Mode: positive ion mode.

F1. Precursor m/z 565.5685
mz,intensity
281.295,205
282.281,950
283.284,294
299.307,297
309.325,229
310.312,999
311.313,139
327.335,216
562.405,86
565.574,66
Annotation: Best ion formula, uncertain: C36H73N2O2+. This spectrum alone may not be enough to confirm it. Eluted at 10.0 min.

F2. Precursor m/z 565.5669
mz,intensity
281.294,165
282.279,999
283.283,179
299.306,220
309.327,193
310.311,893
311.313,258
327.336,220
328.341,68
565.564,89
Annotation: [M+H]+ of C36H72N2O2; a weak lead is N-[2-(hexadecanoylamino)ethyl]octadecanamide, CCCCCCCCCCCCCCCCCC(=O)NCCNC(=O)CCCCCCCCCCCCCCC or something close to it. Likely class: Fatty Acyls. (p = 0.52). Eluted at 10.1 min.
Assigned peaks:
- 281.294: C18H37N2+
- 282.279: C18H36NO+
- 299.306: C18H39N2O+
- 309.327: C20H41N2+
- 310.311: C20H40NO+
- 327.336: C20H43N2O+
- 565.564: C36H73N2O2+ (precursor)
Candidates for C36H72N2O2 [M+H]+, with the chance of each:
- N-[2-(hexadecanoylamino)ethyl]octadecanamide, CCCCCCCCCCCCCCCCCC(=O)NCCNC(=O)CCCCCCCCCCCCCCC, p=43%
- not listed, p=57%

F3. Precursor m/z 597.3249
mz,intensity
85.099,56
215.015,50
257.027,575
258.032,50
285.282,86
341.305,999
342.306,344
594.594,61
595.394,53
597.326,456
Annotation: C29H50NaO11+; most likely C29H50O11 as [M+Na]+. No structure assigned. Likely class: Carboxylic acids and derivatives. A better scan would help confirm this. (p = 0.91). Eluted at 9.1 min.
Assigned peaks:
- 215.015: C6H8NaO7+
- 341.305: C21H41O3+
- 597.326: C29H50NaO11+ (precursor)
Candidates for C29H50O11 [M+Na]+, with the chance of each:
- CCCCCCCCCCCCCCCCCC(=O)OCC(O)COC(=O)C(OC(C)=O)C(OC(C)=O)C(=O)O, p=25%
- CCCCCCCCCCCCCCCCCC(=O)OCC(O)COC(=O)C(OC(C)=O)C(OCC=O)C(=O)O, p=9%
- CCCCCCCCCCCCCCCCCC(=O)OCC(CO)OC(=O)C(OC(C)=O)C(OC(C)=O)C(=O)O, p=6%
- not listed, p=60%

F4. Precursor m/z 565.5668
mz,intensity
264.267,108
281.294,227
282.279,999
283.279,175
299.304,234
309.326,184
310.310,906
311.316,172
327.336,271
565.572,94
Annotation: [M+H]+ of C36H72N2O2; a weak lead is N-[2-(hexadecanoylamino)ethyl]octadecanamide, CCCCCCCCCCCCCCCCCC(=O)NCCNC(=O)CCCCCCCCCCCCCCC or something close to it. Likely class: Fatty Acyls. (p = 0.52). Eluted at 10.0 min.
Assigned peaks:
- 264.267: C18H34N+
- 281.294: C18H37N2+
- 282.279: C18H36NO+
- 299.304: C18H39N2O+
- 309.326: C20H41N2+
- 310.310: C20H40NO+
- 327.336: C20H43N2O+
Candidates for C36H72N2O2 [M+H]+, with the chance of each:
- N-[2-(hexadecanoylamino)ethyl]octadecanamide, CCCCCCCCCCCCCCCCCC(=O)NCCNC(=O)CCCCCCCCCCCCCCC, p=43%
- not listed, p=57%

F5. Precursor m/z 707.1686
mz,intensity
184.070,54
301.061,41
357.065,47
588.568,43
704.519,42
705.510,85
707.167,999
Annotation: Likely siloxane background ion. A better scan would help confirm this. (p = 0.93). Eluted at 10.2 min.

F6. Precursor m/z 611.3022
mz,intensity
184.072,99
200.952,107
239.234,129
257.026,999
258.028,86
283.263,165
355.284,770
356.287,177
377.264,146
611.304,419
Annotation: C29H48NaO12+; most likely C29H48O12 as [M+Na]+. No structure assigned. Likely class: Carboxylic acids and derivatives. (p = 0.89). Eluted at 9.1 min.
Assigned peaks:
- 200.952: C2HO11+
- 257.026: C8H10NaO8+
- 283.263: C18H35O2+
- 355.284: C21H39O4+
- 377.264: C21H38NaO4+
- 611.304: C29H48NaO12+ (precursor)
Candidates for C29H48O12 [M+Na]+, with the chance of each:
- CCCCCCCCCCCCCCCC(=O)OCC(COC(=O)C(OC(C)=O)C(OC(C)=O)C(=O)O)OC(C)=O (in silico), p=16%
- CCCCCCCCCCCCCCCC(=O)OC(COC(C)=O)COC(=O)C(OC(C)=O)C(OC(C)=O)C(=O)O (in silico), p=5%
- not listed, p=79%

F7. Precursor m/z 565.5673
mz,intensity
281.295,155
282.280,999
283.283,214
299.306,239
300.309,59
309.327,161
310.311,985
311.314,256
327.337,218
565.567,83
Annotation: [M+H]+ of C36H72N2O2; a weak lead is N-[2-(hexadecanoylamino)ethyl]octadecanamide, CCCCCCCCCCCCCCCCCC(=O)NCCNC(=O)CCCCCCCCCCCCCCC or something close to it. Likely class: Fatty Acyls. (p = 0.52). Eluted at 10.2 min.
Assigned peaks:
- 281.295: C18H37N2+
- 282.280: C18H36NO+
- 299.306: C18H39N2O+
- 309.327: C20H41N2+
- 310.311: C20H40NO+
- 327.337: C20H43N2O+
- 565.567: C36H73N2O2+ (precursor)
Candidates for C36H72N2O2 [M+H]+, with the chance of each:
- N-[2-(hexadecanoylamino)ethyl]octadecanamide, CCCCCCCCCCCCCCCCCC(=O)NCCNC(=O)CCCCCCCCCCCCCCC, p=43%
- not listed, p=57%

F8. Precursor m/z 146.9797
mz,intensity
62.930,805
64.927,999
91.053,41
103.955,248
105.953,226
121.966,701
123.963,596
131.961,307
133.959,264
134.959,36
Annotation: Likely inorganic or metal-containing ion. (p = 0.80). Eluted at 12.9 min.

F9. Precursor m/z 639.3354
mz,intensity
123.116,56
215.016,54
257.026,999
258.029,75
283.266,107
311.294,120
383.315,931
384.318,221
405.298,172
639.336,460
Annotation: [M+Na]+ of C31H52O12; a weak lead is CCCCCCCCCCCCCCCCCC(=O)OCC(COC(=O)C(OC(C)=O)C(OC(C)=O)C(=O)O)OC(C)=O or something close to it. Likely class: Carboxylic acids and derivatives. (p = 0.62). Eluted at 9.6 min.
Assigned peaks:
- 123.116: C9H15+
- 215.016: C6H8NaO7+
- 257.026: C8H10NaO8+
- 311.294: C20H39O2+
- 383.315: C23H43O4+
- 639.336: C31H52NaO12+ (precursor)
Candidates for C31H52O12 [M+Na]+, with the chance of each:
- CCCCCCCCCCCCCCCCCC(=O)OCC(COC(=O)C(OC(C)=O)C(OC(C)=O)C(=O)O)OC(C)=O, p=62%
- CCCCCCCCCCCCCCCCCC(=O)OCC(COC(C)=O)OC(=O)C(OC(C)=O)C(OC(C)=O)C(=O)O (in silico), p=3%
- not listed, p=35%

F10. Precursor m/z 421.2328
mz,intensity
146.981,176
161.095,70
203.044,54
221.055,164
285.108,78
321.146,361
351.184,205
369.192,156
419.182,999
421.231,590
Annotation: Composition C18H39NaO7P+; not identified further. Eluted at 7.5 min.

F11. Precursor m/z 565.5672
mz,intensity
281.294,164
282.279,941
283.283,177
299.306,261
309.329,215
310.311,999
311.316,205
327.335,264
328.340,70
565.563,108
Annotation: [M+H]+ of C36H72N2O2; a weak lead is N-[2-(hexadecanoylamino)ethyl]octadecanamide, CCCCCCCCCCCCCCCCCC(=O)NCCNC(=O)CCCCCCCCCCCCCCC or something close to it. Likely class: Fatty Acyls. (p = 0.52). Eluted at 10.1 min.
Assigned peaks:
- 281.294: C18H37N2+
- 282.279: C18H36NO+
- 299.306: C18H39N2O+
- 310.311: C20H40NO+
- 327.335: C20H43N2O+
- 565.563: C36H73N2O2+ (precursor)
Candidates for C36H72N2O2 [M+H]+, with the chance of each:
- N-[2-(hexadecanoylamino)ethyl]octadecanamide, CCCCCCCCCCCCCCCCCC(=O)NCCNC(=O)CCCCCCCCCCCCCCC, p=43%
- not listed, p=57%

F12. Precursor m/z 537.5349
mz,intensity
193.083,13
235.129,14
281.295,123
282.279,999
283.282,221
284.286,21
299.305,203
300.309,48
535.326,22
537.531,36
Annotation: [M+H]+ of C34H68N2O2; a weak lead is N-[2-(hexadecanoylamino)ethyl]hexadecanamide, CCCCCCCCCCCCCCCC(=O)NCCNC(=O)CCCCCCCCCCCCCCC or something close to it. Likely class: Fatty Acyls. (p = 0.68). Eluted at 12.2 min.
Assigned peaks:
- 281.295: C18H37N2+
- 282.279: C18H36NO+
- 299.305: C18H39N2O+
- 537.531: C34H69N2O2+ (precursor)
Candidates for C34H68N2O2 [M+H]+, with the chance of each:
- N-[2-(hexadecanoylamino)ethyl]hexadecanamide, CCCCCCCCCCCCCCCC(=O)NCCNC(=O)CCCCCCCCCCCCCCC, p=68%
- not listed, p=32%

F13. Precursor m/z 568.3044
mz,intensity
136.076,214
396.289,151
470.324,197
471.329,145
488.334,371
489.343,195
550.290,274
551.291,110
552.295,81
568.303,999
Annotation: Neutral losses: H3PO4 to 470.324. Low-mass fragments fit 136.076 C8H10NO+. Possible markers: 136.076 (tyrosine immonium). Eluted at 7.5 min.

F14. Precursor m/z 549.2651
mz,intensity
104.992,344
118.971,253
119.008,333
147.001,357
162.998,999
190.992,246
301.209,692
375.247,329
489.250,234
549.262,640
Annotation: Tentative formulas, best first: C27H42N4O4PS+ 0.15. Eluted at 8.4 min.

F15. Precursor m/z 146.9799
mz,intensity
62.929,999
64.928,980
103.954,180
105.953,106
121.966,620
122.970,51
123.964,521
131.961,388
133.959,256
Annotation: Likely inorganic or metal-containing ion. (p = 0.80). Eluted at 12.9 min.

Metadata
Source given for the study: food metagenome
Mass spectrometer: maXis
Material: food and beverage
Extract: ethanol
Method: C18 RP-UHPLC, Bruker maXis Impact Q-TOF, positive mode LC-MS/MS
Dataset: Global Foodomics dataset 3500
